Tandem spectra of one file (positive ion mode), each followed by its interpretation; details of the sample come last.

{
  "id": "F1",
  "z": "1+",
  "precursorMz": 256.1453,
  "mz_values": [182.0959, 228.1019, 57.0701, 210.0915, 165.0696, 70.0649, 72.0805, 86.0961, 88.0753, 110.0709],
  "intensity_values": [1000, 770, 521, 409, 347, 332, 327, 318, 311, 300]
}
By mass alone: 72.0805 C4H10N+, 70.0649 C4H8N+, 57.0701 C4H9+. Commonly read as 70.0649 (proline immonium), though other structures fit. Observed at 1.6 min.

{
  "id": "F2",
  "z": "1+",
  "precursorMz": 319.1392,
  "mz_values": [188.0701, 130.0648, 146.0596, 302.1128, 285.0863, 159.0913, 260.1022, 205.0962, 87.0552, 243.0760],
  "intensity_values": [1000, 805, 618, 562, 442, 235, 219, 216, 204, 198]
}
Losses from the precursor: NH3 to 302.1128. Likely Asn-Trp, NC(=O)CC(N)C(=O)NC(Cc1c[nH]c2ccccc12)C(=O)O or a close isomer (C15H18N4O4, [M+H]+). Likely class: Carboxylic acids and derivatives. (p = 0.72). Observed at 1.6 min.
Candidates for C15H18N4O4 [M+H]+, with the chance of each: Asn-Trp, NC(=O)CC(N)C(=O)NC(Cc1c[nH]c2ccccc12)C(=O)O, p=0.72; something else, p=0.28

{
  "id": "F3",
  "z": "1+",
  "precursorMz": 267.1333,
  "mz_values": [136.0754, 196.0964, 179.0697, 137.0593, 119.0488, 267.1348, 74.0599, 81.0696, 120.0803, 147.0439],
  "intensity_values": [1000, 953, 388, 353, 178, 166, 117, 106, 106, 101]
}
Tentatively COC(=O)C(Cc1ccc(O)cc1)NC(=O)C(C)N or a related isomer (C13H18N2O4, [M+H]+). Likely class: Carboxylic acids and derivatives. (p = 0.52). Observed at 1.6 min.
Candidates for C13H18N2O4 [M+H]+, with the chance of each: COC(=O)C(Cc1ccc(O)cc1)NC(=O)C(C)N, p=0.40; something else, p=0.60

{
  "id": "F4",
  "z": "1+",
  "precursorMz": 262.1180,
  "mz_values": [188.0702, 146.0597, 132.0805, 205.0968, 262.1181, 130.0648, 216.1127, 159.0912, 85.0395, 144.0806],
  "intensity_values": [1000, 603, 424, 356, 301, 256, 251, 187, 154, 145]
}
Losses from the precursor: CH2O2 to 216.1127. Peaks explained: 205.0968 C11H13N2O2+, 188.0702 C11H10NO2+, 146.0597 C9H8NO+, 132.0805 C9H10N+. Tentatively Glycyl-tryptophan, NCC(=O)NC(Cc1c[nH]c2ccccc12)C(=O)O or a related isomer (C13H15N3O3, [M+H]+). Likely class: Carboxylic acids and derivatives. (p = 0.68). Observed at 1.7 min.
Candidates for C13H15N3O3 [M+H]+, with the chance of each: Glycyl-tryptophan, NCC(=O)NC(Cc1c[nH]c2ccccc12)C(=O)O, p=0.68; something else, p=0.32

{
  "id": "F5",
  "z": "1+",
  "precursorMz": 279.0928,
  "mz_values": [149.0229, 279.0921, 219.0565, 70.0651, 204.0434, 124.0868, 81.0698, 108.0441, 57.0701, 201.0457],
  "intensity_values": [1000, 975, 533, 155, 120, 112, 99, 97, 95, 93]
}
By mass alone: 124.0868 C6H10N3+, 70.0651 C4H8N+, 57.0701 C4H9+. Commonly read as 70.0651 (proline immonium), though other structures fit. Observed at 1.8 min.

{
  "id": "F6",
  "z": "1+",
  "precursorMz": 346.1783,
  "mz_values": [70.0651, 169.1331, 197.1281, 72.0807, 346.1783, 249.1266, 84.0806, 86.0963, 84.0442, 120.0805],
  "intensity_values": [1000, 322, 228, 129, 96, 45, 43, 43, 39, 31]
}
Likely Pro-Val-Met, CSCCC(NC(=O)C(NC(=O)C1CCCN1)C(C)C)C(=O)O or a close isomer (C15H27N3O4S, [M+H]+). Likely class: Carboxylic acids and derivatives. (p = 0.72). Observed at 2.0 min.
Candidates for C15H27N3O4S [M+H]+, with the chance of each: Pro-Val-Met, CSCCC(NC(=O)C(NC(=O)C1CCCN1)C(C)C)C(=O)O, p=0.72; something else, p=0.28

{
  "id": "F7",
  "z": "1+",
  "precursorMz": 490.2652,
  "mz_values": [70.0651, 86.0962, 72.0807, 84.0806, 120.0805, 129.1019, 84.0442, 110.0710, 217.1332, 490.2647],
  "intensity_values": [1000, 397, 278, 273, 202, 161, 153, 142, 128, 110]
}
Fragment formulas: 86.0962 C5H12N+, 70.0651 C4H8N+. C24H36N5O6+; most likely C24H35N5O6 as [M+H]+. No structure assigned. (p = 0.81). Observed at 2.2 min.
Candidates for C24H35N5O6 [M+H]+, with the chance of each: CC(C)C(NC(=O)C(Cc1ccccc1)NC(=O)C1CCCN1)C(=O)NC(CCC(N)=O)C(=O)O (in silico), p=0.17; something else, p=0.83

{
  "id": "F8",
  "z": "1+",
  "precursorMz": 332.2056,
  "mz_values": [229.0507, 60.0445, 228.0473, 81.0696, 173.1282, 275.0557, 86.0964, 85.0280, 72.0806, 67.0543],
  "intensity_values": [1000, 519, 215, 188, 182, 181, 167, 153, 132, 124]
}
By mass alone: 173.1282 C8H17N2O2+, 81.0696 C6H9+, 60.0445 C2H6NO+. Observed at 2.6 min.

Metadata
Instrument: Q Exactive
Study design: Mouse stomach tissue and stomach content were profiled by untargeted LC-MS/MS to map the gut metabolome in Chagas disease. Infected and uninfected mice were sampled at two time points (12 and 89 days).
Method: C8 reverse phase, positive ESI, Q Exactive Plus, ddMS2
Run type: pooled QC
Dataset: Mice GIMap Stomach Positive
